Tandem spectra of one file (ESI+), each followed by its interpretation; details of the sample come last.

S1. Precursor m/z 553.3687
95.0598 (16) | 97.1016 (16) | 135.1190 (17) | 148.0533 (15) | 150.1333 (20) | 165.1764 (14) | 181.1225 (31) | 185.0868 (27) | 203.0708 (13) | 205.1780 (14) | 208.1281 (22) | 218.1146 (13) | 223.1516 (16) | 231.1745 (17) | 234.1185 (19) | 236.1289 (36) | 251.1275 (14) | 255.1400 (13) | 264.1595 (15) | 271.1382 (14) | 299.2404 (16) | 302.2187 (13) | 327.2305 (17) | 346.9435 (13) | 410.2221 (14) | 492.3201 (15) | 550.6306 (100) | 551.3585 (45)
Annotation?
Small ions: 97.1016 C7H13+, 95.0598 C5H7N2+. No formula scored well. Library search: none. RT 584 s.

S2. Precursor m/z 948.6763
86.1022 (4) | 130.0607 (4) | 130.0856 (4) C6H12NO2+ | 132.0670 (4) | 132.1056 (51) | 132.1284 (4) | 133.1122 (7) | 134.0488 (4) | 246.8949 (4) | 249.1175 (4) | 335.2360 (4) C24H31O+ | 373.2737 (5) C24H37O3+ | 375.1602 (4) | 394.1449 (4) | 424.2865 (4) | 424.3644 (4) | 431.2923 (4) C30H39O2+ | 441.4130 (4) | 442.3699 (7) C29H48NO2+ | 442.5272 (4) | 486.3054 (7) C25H44NO8+ | 522.3204 (6) | 535.3050 (4) | 540.2790 (4) | 540.3309 (10) | 540.3877 (100) C30H54NO7+ | 541.3900 (46) | 542.3920 (13)
Identity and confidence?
A weak lead: Hex2Cer 42:5;O2, C54H95NO13, [M+H-H2O]+. Confidence 0.58. RT 335 s.

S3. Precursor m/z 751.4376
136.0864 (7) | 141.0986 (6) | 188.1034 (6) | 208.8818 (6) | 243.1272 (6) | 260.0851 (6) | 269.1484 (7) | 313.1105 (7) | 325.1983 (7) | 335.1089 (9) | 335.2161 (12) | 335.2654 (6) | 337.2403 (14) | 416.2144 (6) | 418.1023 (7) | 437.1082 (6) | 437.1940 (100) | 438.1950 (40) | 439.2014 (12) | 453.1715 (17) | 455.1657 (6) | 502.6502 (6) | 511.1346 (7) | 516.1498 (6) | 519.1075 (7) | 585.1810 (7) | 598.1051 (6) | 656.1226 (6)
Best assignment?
Small ions: 136.0864 C7H10N3+. No formula scored well. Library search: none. RT 373 s.

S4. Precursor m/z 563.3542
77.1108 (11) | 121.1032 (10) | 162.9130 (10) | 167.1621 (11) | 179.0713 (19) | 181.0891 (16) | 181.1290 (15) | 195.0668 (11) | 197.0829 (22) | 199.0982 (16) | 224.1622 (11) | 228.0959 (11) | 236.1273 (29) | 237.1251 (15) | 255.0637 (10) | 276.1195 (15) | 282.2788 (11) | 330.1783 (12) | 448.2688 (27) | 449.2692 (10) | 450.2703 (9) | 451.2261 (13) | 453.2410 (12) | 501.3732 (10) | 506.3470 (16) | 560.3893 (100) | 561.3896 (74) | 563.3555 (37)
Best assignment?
Tentative composition C30H52NaO8+. A better scan would help confirm this. Much of the strong signal is not assigned to this ion. RT 585 s.

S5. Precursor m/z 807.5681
86.0994 (6) | 135.1188 (6) | 142.1109 (6) | 161.1364 (6) | 185.1244 (7) | 199.1466 (7) | 212.1347 (8) | 228.1528 (6) | 233.0943 (6) C15H14NaO+ | 289.3274 (9) | 309.1657 (7) | 321.2624 (8) C17H37O5+ | 344.1569 (6) | 356.2673 (12) C22H37NaO2+• | 357.2725 (9) | 358.2771 (7) | 359.2603 (7) C23H35O3+ | 359.2839 (10) | 375.2834 (6) | 413.2548 (7) C22H37O7+ | 415.2805 (100) C24H40NaO4+ | 416.2835 (35) | 417.3019 (7) C26H41O4+ | 431.2700 (14) | 431.3418 (7) | 433.2885 (10) | 449.2617 (7) | 645.3364 (7)
Which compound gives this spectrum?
Tentative composition C48H80NaO8+. A better scan would help confirm this. Confidence 0.76. RT 343 s.

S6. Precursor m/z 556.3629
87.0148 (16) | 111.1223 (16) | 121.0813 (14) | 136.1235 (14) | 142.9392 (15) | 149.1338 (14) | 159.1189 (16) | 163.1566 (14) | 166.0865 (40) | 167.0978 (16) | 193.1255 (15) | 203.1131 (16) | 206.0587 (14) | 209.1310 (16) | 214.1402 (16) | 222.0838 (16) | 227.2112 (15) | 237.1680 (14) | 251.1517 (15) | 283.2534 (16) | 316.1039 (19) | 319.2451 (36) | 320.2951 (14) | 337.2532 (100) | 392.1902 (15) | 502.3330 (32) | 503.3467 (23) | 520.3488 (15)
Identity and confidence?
Tentatively Phe-CA, CC(CCC(=O)NC(Cc1ccccc1)C(=O)O)C1CCC2C3C(O)CC4CC(O)CCC4(C)C3CC(O)C12C or a related isomer (C33H49NO6, [M+H]+). RT 352 s.

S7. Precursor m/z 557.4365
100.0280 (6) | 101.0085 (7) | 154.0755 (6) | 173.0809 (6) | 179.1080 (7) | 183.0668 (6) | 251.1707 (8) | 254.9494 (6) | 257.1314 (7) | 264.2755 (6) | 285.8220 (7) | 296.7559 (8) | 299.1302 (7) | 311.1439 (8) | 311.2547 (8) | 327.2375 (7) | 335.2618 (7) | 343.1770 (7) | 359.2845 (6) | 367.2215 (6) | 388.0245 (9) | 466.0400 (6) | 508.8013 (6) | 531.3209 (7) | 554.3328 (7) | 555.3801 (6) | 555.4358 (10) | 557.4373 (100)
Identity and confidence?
Tentative composition C30H62NaO7+. Another ion of the same compound would help confirm this. RT 611 s.

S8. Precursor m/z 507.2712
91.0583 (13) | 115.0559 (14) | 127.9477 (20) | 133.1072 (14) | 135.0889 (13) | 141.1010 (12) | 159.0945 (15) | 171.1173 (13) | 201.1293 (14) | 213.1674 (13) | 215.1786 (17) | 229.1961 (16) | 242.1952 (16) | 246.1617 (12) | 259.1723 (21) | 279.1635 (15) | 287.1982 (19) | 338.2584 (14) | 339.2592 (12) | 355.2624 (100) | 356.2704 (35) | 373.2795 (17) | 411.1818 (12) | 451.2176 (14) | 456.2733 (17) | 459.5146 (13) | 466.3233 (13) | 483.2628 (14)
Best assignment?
Small ions: 171.1173 C13H15+. No formula scored well. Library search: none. RT 338 s.

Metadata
Organism: Mus musculus
Instrument: maXis
Sample: sex: female; health: healthy; method: extraction ethanol-water (9:1); C18 positive ESI; extract: ethanol-water (9:1); genotype: specific pathogen free
Project: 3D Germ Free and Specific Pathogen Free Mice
Tags: mouse
